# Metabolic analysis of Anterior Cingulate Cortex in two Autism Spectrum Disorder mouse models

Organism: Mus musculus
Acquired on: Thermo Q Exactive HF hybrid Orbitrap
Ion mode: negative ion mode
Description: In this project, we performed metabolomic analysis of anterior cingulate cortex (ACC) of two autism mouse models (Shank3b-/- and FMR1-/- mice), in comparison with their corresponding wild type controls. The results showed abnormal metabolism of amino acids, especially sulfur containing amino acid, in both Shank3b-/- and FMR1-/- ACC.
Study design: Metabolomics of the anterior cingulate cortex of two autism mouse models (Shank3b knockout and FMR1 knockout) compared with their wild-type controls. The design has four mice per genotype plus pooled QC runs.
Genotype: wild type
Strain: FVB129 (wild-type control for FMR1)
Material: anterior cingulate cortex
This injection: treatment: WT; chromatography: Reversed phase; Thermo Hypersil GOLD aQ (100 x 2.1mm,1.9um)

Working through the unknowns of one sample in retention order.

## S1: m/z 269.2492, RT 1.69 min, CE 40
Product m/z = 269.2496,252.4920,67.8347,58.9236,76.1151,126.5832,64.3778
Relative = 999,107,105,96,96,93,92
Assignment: Ion formula probably C17H33O2-. This scan alone may not settle the call.

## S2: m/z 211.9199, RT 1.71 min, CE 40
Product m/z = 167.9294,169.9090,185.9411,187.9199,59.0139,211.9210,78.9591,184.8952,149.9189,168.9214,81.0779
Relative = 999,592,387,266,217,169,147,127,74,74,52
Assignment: Reads as inorganic or metal-containing ion.

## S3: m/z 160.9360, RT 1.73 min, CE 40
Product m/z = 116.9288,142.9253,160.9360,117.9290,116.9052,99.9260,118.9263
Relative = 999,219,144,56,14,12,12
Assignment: Reads as inorganic or metal-containing ion.

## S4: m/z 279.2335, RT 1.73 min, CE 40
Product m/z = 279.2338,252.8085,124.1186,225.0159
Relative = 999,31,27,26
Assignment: Ion formula probably C18H31O2-.

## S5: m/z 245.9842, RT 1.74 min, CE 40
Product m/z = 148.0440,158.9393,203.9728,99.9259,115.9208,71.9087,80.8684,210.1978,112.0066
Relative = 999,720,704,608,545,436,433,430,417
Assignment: Reads as inorganic or metal-containing ion.

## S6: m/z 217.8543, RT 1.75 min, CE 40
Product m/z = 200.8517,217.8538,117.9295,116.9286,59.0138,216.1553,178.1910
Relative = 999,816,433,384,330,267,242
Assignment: Reads as inorganic or metal-containing ion.

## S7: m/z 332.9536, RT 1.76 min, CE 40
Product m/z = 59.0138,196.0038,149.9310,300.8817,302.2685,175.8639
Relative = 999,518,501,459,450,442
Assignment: Reads as salt cluster ion (C2H11O9Na5K-). This scan alone may not settle the call.

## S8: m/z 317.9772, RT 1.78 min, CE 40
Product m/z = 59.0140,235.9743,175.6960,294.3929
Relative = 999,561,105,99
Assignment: Reads as salt cluster ion (C6H11NO8PNaK-).

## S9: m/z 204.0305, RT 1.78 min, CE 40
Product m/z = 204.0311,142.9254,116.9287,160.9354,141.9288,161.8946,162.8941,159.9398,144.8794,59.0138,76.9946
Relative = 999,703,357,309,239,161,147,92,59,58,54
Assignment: Reads as inorganic or metal-containing ion.

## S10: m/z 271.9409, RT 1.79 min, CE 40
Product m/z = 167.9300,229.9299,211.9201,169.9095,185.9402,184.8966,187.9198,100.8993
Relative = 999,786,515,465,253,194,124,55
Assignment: Reads as inorganic or metal-containing ion.

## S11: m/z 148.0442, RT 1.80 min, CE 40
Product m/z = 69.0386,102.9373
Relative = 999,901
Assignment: Ion formula probably C5H10NO2S-. This scan alone may not settle the call. Much of the strong signal is not assigned to this ion.

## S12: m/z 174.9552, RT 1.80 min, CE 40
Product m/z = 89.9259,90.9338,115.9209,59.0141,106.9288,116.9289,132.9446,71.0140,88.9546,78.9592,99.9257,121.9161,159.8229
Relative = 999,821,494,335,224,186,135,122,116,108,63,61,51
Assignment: Reads as inorganic or metal-containing ion.

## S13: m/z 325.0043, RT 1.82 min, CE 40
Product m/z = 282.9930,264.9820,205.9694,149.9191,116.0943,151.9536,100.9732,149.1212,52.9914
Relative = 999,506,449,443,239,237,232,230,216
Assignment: Reads as inorganic or metal-containing ion.

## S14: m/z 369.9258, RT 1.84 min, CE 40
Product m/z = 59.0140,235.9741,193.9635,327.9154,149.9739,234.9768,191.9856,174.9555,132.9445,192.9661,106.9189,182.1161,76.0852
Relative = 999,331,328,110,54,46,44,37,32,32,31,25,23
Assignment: Reads as inorganic or metal-containing ion.

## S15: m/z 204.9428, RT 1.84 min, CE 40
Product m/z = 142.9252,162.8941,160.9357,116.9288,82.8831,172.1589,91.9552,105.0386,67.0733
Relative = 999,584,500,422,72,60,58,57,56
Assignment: Reads as inorganic or metal-containing ion.

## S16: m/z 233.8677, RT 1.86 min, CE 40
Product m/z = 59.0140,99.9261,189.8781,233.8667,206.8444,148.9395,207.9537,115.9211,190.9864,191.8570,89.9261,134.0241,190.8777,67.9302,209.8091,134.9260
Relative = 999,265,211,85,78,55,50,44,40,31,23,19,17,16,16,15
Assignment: Reads as inorganic or metal-containing ion.

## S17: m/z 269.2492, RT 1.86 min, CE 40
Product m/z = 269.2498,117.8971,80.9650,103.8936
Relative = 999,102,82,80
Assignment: The ion is C17H33O2-.

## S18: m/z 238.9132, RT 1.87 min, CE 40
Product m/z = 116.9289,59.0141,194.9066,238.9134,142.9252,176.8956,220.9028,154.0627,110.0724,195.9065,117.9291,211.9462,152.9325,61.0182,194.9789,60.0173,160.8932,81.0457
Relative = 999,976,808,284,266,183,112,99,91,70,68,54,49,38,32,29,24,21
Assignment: Reads as inorganic or metal-containing ion.

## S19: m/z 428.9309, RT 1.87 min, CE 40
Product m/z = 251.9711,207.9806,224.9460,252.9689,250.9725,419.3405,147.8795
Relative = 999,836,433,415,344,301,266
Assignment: Reads as inorganic or metal-containing ion.

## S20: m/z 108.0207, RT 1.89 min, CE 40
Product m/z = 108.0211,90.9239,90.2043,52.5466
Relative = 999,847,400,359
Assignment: Ion formula probably C4H2N3O-. Possibly formed in the source.

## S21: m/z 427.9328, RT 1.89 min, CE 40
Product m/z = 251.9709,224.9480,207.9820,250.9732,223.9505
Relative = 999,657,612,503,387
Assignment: Reads as inorganic or metal-containing ion.

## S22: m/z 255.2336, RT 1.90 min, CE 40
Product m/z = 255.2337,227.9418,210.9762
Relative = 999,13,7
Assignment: Ion formula probably C16H31O2-.

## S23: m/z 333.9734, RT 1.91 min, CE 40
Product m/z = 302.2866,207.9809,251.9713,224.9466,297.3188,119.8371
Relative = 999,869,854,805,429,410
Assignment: Reads as inorganic or metal-containing ion.

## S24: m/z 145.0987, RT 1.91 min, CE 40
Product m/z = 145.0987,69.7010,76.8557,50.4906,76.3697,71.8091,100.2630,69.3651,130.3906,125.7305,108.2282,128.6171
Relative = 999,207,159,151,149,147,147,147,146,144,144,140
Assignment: Ion formula probably C6H13N2O2-. This scan alone may not settle the call. Much of the strong signal is not assigned to this ion.

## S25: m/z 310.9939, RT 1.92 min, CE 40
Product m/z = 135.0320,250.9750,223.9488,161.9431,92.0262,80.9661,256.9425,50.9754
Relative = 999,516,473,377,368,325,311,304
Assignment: Reads as inorganic or metal-containing ion.
